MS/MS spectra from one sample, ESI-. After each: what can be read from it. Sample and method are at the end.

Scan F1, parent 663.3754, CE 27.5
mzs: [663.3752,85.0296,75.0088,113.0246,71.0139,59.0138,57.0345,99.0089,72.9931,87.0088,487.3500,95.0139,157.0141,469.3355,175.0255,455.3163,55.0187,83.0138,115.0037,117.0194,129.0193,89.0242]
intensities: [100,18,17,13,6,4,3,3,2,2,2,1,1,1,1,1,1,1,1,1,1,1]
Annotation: Tentatively CC1(C)CCC2(C(=O)O)CCC3(C)C(=CCC4C5(C)CCC(OC6OC(C(=O)O)C(O)C(O)C6O)C(C)(CO)C5CCC43C)C2C1O or a related isomer (C36H56O11, [M-H]-).
Assigned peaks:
55.0187 C3H3O-
57.0345 C3H5O-
59.0138 C2H3O2-
71.0139 C3H3O2-
72.9931 C2HO3-
75.0088 C2H3O3-
83.0138 C4H3O2-
85.0296 C4H5O2-
87.0088 C3H3O3-
95.0139 C5H3O2-
99.0089 C4H3O3-
113.0246 C5H5O3-
115.0037 C4H3O4-
117.0194 C4H5O4-
129.0193 C5H5O4-
157.0141 C6H5O5-
175.0255 C6H7O6-
455.3163 C29H43O4-
663.3752 precursor

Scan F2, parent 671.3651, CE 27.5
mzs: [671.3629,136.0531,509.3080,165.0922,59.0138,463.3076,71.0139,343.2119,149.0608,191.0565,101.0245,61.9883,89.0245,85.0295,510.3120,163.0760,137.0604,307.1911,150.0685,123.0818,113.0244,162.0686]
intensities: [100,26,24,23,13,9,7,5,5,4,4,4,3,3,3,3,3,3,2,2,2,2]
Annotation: Small ions: 123.0818 C8H11O-, 113.0244 C5H5O3-, 101.0245 C4H5O3-, 89.0245 C3H5O3-, 85.0295 C4H5O2-, 71.0139 C3H3O2-, 59.0138 C2H3O2-. No confident formula. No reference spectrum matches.

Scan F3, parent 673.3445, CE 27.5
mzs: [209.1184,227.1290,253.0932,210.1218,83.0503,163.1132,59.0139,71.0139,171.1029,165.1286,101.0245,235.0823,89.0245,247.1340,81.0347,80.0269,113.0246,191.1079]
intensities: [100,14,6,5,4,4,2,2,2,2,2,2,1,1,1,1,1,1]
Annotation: Ion formula probably C33H53O14-.
Assigned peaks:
83.0503 C5H7O-
209.1184 C12H17O3-
227.1290 C12H19O4-
253.0932 C9H17O8-

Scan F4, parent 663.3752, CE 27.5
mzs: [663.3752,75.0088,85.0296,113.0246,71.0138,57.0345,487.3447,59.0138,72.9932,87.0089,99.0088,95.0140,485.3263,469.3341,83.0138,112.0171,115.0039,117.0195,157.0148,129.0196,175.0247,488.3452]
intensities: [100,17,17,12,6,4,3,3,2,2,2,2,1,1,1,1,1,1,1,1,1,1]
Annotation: Tentatively CC1(C)CCC2(C(=O)O)CCC3(C)C(=CCC4C5(C)CCC(OC6OC(C(=O)O)C(O)C(O)C6O)C(C)(CO)C5CCC43C)C2C1O or a related isomer (C36H56O11, [M-H]-).
Assigned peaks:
57.0345 C3H5O-
59.0138 C2H3O2-
71.0138 C3H3O2-
72.9932 C2HO3-
75.0088 C2H3O3-
83.0138 C4H3O2-
85.0296 C4H5O2-
87.0089 C3H3O3-
95.0140 C5H3O2-
99.0088 C4H3O3-
113.0246 C5H5O3-
115.0039 C4H3O4-
117.0195 C4H5O4-
129.0196 C5H5O4-
157.0148 C6H5O5-
175.0247 C6H7O6-
469.3341 C30H45O4- (loss of C6H10O7)
487.3447 C30H47O5- (loss of C6H8O6)
663.3752 precursor

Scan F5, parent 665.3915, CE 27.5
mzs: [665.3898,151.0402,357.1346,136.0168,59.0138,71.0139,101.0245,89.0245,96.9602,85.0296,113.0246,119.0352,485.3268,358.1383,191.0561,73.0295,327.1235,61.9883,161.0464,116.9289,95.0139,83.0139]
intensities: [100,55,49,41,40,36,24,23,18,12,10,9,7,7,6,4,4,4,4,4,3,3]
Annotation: Ion formula probably C36H57O11-.
Assigned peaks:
59.0138 C2H3O2-
71.0139 C3H3O2-
73.0295 C3H5O2-
83.0139 C4H3O2-
85.0296 C4H5O2-
89.0245 C3H5O3-
95.0139 C5H3O2-
101.0245 C4H5O3-
113.0246 C5H5O3-
119.0352 C4H7O4-
136.0168 C7H4O3-•
151.0402 C8H7O3-
161.0464 C6H9O5-
191.0561 C7H11O6-
327.1235 C19H19O5-
357.1346 C20H21O6-
485.3268 C30H45O5- (loss of C6H12O6)
665.3898 precursor

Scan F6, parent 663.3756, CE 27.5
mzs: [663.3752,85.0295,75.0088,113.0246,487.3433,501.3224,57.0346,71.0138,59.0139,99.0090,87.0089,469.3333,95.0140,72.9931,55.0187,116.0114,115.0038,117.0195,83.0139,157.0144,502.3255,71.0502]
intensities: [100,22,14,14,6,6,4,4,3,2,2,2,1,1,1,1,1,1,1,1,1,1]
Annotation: Tentatively CC1(C)CCC2(C(=O)O)CCC3(C)C(=CCC4C5(C)CCC(OC6OC(C(=O)O)C(O)C(O)C6O)C(C)(CO)C5CCC43C)C2C1O or a related isomer (C36H56O11, [M-H]-).
Assigned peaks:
55.0187 C3H3O-
57.0346 C3H5O-
59.0139 C2H3O2-
71.0138 C3H3O2-
72.9931 C2HO3-
75.0088 C2H3O3-
83.0139 C4H3O2-
85.0295 C4H5O2-
87.0089 C3H3O3-
95.0140 C5H3O2-
99.0090 C4H3O3-
113.0246 C5H5O3-
115.0038 C4H3O4-
117.0195 C4H5O4-
157.0144 C6H5O5-
469.3333 C30H45O4- (loss of C6H10O7)
487.3433 C30H47O5- (loss of C6H8O6)
501.3224 C30H45O6- (loss of C6H10O5)
663.3752 precursor

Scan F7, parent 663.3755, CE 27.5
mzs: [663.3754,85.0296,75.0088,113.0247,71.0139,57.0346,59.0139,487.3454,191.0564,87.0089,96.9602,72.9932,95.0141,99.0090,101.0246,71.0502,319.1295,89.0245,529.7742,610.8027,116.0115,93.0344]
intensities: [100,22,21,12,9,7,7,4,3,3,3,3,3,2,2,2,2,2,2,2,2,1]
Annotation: Tentatively CC1(C)CCC2(C(=O)O)CCC3(C)C(=CCC4C5(C)CCC(OC6OC(C(=O)O)C(O)C(O)C6O)C(C)(CO)C5CCC43C)C2C1O or a related isomer (C36H56O11, [M-H]-).
Assigned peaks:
57.0346 C3H5O-
59.0139 C2H3O2-
71.0139 C3H3O2-
71.0502 C4H7O-
72.9932 C2HO3-
75.0088 C2H3O3-
85.0296 C4H5O2-
87.0089 C3H3O3-
89.0245 C3H5O3-
93.0344 C6H5O-
95.0141 C5H3O2-
99.0090 C4H3O3-
101.0246 C4H5O3-
113.0247 C5H5O3-
191.0564 C7H11O6-
663.3754 precursor

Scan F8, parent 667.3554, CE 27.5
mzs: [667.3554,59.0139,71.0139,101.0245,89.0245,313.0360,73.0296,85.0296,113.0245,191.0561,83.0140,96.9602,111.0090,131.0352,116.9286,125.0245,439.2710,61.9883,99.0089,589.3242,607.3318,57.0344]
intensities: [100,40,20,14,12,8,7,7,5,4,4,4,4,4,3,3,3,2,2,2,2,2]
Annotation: Candidate ion formulas, none certain: C31H55O15-, score 0.88. Assuming C31H55O15-: assigned ions: 589.3242 C29H49O12-, 439.2710 C24H39O7-, 313.0360 C16H9O7-, 191.0561 C7H11O6-, 131.0352 C5H7O4-, 125.0245 C6H5O3-, 113.0245 C5H5O3-, 111.0090 C5H3O3-, 101.0245 C4H5O3-, 99.0089 C4H3O3-, 89.0245 C3H5O3-, 85.0296 C4H5O2-, 83.0140 C4H3O2-, 73.0296 C3H5O2-, 71.0139 C3H3O2-, 59.0139 C2H3O2-, 57.0344 C3H5O-. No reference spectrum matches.

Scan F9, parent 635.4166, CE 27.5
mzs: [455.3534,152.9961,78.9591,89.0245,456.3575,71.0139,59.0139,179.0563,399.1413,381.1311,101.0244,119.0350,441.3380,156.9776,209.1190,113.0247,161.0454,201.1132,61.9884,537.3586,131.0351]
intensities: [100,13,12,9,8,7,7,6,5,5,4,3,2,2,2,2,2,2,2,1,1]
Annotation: Ion formula probably C36H59O9-.
Assigned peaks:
59.0139 C2H3O2-
71.0139 C3H3O2-
89.0245 C3H5O3-
101.0244 C4H5O3-
179.0563 C6H11O6-
455.3534 C30H47O3- (loss of C6H12O6)

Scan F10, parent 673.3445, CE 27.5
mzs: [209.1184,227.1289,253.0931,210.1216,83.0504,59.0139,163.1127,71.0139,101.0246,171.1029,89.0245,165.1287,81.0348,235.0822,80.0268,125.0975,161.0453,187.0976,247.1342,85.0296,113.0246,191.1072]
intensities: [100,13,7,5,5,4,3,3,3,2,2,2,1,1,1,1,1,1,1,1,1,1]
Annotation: Likely the lipid MGDG 24:4;O4 (C33H54O14, [M-H]-).
Assigned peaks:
83.0504 C5H7O-
209.1184 C12H17O3-
227.1289 C12H19O4-
253.0931 C9H17O8-

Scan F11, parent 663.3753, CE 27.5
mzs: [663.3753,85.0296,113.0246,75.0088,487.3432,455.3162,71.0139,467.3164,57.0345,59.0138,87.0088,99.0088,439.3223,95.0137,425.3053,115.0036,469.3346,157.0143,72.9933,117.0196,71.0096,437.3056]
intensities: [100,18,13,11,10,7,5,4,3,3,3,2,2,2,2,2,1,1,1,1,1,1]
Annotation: Tentatively CC1(C)CCC2(C(=O)O)CCC3(C)C(=CCC4C5(C)CCC(OC6OC(C(=O)O)C(O)C(O)C6O)C(C)(CO)C5CCC43C)C2C1O or a related isomer (C36H56O11, [M-H]-).
Assigned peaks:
57.0345 C3H5O-
59.0138 C2H3O2-
71.0139 C3H3O2-
72.9933 C2HO3-
75.0088 C2H3O3-
85.0296 C4H5O2-
87.0088 C3H3O3-
95.0137 C5H3O2-
99.0088 C4H3O3-
113.0246 C5H5O3-
115.0036 C4H3O4-
117.0196 C4H5O4-
157.0143 C6H5O5-
439.3223 C29H43O3-
467.3164 C30H43O4- (loss of C6H12O7)
469.3346 C30H45O4- (loss of C6H10O7)
487.3432 C30H47O5- (loss of C6H8O6)
663.3753 precursor

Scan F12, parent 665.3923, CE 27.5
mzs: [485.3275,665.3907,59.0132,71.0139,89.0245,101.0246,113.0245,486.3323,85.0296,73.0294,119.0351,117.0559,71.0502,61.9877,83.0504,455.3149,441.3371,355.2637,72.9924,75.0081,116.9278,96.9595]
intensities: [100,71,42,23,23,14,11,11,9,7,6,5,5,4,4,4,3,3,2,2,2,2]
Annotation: Ion C36H57O11-, likely [M-H]- of C36H58O11; structure open.
Assigned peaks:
59.0132 C2H3O2-
71.0139 C3H3O2-
71.0502 C4H7O-
73.0294 C3H5O2-
85.0296 C4H5O2-
89.0245 C3H5O3-
101.0246 C4H5O3-
113.0245 C5H5O3-
117.0559 C5H9O3-
119.0351 C4H7O4-
485.3275 C30H45O5- (loss of C6H12O6)
665.3907 precursor

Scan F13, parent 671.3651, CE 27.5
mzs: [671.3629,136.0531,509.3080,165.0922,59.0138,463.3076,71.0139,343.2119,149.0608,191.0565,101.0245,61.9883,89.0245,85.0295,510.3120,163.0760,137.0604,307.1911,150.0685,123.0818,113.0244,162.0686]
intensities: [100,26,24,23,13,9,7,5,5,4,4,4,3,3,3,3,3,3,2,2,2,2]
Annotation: Small ions: 123.0818 C8H11O-, 113.0244 C5H5O3-, 101.0245 C4H5O3-, 89.0245 C3H5O3-, 85.0295 C4H5O2-, 71.0139 C3H3O2-, 59.0138 C2H3O2-. No confident formula. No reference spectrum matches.

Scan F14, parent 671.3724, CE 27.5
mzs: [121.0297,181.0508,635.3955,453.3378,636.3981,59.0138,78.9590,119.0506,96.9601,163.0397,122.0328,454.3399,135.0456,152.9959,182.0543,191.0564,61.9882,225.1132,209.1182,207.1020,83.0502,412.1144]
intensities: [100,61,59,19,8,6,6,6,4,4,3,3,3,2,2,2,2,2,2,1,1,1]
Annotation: Precursor loses HCl to 635.3955. Small ions: 59.0138 C2H3O2-. No confident formula. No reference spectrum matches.

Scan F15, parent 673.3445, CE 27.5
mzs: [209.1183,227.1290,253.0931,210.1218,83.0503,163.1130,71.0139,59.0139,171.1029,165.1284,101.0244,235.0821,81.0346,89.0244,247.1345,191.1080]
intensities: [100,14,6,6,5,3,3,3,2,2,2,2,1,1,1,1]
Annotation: Ion formula probably C33H53O14-.
Assigned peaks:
83.0503 C5H7O-
209.1183 C12H17O3-
227.1290 C12H19O4-
253.0931 C9H17O8-

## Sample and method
Organism listed for the study: Ilex latifolia
Instrument: Q Exactive
Title: Reference metabolome of Ilex latifolia, several tissues, redundant spectra removed
